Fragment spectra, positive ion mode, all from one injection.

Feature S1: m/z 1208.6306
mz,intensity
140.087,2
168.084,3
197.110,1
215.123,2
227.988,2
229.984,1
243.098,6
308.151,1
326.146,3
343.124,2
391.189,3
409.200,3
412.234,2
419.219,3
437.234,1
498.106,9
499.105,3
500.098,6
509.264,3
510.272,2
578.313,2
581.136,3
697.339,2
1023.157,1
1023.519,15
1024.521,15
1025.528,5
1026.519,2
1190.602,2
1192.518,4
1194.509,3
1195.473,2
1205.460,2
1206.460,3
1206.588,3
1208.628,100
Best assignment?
Best ion formula, uncertain: C61H87N9NaO15+. RT 257 s.
Peak formulas, by exact mass: 1190.602 C61H85N9NaO14+ loss of H2O; 1208.628 precursor

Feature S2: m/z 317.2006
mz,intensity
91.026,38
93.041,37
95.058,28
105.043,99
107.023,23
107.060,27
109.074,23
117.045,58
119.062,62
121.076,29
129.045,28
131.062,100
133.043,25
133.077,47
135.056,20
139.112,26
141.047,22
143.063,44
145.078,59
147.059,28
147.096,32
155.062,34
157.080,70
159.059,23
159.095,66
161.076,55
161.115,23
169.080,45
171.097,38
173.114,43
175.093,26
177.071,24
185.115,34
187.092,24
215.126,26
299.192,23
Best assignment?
Low-mass fragments fit 107.060 C6H7N2+. No formula scored well. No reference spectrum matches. RT 264 s.

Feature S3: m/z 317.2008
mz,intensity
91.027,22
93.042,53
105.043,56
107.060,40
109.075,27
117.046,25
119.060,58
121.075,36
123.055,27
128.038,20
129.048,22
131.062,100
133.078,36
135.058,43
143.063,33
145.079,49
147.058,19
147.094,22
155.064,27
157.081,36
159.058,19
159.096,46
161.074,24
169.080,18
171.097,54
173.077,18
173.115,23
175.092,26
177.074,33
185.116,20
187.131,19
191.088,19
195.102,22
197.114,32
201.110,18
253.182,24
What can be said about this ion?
Mass differences fit CH2O2 + H2O to 253.182. No formula scored well. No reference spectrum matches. RT 265 s.

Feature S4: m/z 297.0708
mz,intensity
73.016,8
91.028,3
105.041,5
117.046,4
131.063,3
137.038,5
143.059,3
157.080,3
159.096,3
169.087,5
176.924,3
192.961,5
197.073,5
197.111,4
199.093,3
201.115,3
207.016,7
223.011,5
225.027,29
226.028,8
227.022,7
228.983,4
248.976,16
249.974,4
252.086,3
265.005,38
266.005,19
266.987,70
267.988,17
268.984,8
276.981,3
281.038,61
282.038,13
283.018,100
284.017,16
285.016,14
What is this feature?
Reads as metal adduct ion. RT 277 s.

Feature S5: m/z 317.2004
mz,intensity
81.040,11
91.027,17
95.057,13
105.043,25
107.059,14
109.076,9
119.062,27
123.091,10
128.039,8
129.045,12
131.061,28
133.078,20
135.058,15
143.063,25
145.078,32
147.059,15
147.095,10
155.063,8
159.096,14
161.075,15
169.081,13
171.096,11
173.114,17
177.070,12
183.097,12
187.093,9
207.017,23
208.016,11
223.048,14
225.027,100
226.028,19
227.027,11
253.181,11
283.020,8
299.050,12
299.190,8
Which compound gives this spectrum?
Mass differences fit CH2O2 + H2O to 253.181. Low-mass fragments fit 109.076 C6H9N2+. No formula scored well. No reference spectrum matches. RT 281 s.

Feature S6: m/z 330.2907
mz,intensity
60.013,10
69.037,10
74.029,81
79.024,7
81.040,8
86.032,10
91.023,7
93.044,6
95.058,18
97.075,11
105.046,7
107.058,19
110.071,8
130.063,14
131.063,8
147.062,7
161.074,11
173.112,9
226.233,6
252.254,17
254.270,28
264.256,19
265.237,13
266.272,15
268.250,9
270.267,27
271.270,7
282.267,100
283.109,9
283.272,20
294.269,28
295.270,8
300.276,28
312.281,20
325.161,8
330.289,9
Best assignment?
Mass differences fit CH2O to 300.276, C2H4O2 to 270.267, CH2O2 + H2O to 266.272. No formula scored well. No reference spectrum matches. RT 292 s.

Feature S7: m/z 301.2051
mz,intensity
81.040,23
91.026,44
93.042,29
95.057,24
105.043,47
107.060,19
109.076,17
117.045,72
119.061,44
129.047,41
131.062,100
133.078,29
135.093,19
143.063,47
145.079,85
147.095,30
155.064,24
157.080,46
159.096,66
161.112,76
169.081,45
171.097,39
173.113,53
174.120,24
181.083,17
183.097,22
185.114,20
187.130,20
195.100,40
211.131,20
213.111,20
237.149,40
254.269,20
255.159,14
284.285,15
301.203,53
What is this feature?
Mass differences fit C2H6O to 255.159. Low-mass fragments fit 109.076 C6H9N2+. No formula scored well. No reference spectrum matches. RT 293 s.

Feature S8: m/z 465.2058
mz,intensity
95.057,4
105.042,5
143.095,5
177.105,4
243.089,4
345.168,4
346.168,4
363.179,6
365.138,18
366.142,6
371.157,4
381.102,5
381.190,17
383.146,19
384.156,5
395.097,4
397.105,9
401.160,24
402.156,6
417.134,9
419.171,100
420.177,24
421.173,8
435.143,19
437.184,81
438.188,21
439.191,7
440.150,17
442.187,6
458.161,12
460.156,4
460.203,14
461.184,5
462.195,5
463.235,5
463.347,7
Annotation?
Ranked ion formulas (unconfirmed): C26H29N2O6+ 0.16. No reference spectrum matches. RT 301 s.

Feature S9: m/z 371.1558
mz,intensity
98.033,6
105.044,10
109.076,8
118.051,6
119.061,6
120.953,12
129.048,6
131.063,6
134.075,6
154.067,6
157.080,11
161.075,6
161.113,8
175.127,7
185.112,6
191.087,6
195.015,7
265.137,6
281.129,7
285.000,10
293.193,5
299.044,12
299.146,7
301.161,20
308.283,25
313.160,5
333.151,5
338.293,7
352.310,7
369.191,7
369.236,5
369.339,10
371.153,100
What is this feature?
Mass differences fit C6H12O6 to 191.087. Low-mass fragments fit 109.076 C6H9N2+. No formula scored well. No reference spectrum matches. RT 306 s.

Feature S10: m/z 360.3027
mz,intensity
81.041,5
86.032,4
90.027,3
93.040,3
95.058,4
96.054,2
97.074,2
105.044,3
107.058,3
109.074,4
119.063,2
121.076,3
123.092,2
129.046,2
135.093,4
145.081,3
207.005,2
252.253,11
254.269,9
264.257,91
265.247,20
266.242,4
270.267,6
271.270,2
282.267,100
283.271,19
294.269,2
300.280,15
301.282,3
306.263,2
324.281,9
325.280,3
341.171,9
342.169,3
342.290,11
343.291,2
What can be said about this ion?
Mass differences fit H2O to 342.290. Ranked ion formulas (unconfirmed): C22H38N3O+ 0.57. The first would be C22H37N3O as [M+H]+. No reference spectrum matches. RT 312 s.

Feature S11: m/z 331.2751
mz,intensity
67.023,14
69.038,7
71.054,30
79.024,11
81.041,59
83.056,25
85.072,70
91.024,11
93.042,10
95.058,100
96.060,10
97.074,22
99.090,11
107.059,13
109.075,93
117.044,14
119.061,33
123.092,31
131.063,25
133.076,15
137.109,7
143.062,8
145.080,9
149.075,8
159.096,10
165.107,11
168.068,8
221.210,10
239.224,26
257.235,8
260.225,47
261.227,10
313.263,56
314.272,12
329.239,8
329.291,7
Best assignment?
Mass differences fit H2O to 313.263. Low-mass fragments fit 137.109 C8H13N2+, 123.092 C7H11N2+. No formula scored well. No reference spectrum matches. RT 331 s.

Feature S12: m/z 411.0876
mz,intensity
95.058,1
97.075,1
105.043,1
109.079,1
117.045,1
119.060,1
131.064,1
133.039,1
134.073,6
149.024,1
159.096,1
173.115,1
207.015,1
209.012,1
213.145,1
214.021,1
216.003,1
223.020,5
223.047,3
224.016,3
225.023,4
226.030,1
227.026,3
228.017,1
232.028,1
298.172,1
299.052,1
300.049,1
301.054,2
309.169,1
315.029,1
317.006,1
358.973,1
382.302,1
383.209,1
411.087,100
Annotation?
Low-mass fragments fit 119.060 C7H7N2+. Ranked ion formulas (unconfirmed): C17H19N2O8S+ 0.14. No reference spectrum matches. RT 333 s.

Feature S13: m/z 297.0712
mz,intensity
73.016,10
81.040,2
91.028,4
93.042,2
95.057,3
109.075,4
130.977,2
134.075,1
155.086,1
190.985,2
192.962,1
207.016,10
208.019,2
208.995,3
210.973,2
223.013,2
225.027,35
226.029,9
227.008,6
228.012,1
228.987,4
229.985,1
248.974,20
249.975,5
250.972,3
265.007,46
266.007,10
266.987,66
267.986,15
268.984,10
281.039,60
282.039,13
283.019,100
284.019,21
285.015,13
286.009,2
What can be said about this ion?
Reads as metal adduct ion. RT 333 s.

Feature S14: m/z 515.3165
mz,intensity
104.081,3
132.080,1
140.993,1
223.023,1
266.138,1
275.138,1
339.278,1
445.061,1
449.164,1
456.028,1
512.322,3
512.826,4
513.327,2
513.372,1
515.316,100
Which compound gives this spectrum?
Mass differences fit C6H8O6 to 339.278. Low-mass fragments fit 104.081 C3H10N3O+. No formula scored well. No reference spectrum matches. RT 333 s.

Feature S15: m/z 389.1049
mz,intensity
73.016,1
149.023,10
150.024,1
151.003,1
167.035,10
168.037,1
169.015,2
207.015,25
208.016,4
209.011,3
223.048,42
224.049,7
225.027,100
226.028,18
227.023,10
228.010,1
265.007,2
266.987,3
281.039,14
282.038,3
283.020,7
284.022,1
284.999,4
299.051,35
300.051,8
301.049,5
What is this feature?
Ranked ion formulas (unconfirmed): C15H21N2O8S+ 0.21. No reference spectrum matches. RT 335 s.

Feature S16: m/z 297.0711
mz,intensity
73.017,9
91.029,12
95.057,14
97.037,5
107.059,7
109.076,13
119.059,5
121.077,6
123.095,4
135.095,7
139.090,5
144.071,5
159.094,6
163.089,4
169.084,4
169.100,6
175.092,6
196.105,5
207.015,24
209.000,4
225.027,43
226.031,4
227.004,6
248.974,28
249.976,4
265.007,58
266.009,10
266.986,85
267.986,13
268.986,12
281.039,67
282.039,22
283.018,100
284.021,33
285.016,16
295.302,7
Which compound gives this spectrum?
Reads as metal adduct ion. RT 336 s.

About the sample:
Organism: Rivulariaceae (cyanobacteria)
MS platform: maXis
Method: C18 reversed phase LC-MS/MS, maXis Q-TOF, ESI
Extract: crude extract
Data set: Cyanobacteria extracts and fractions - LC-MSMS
Tags: Rivulariaceae, Cyanobacteria
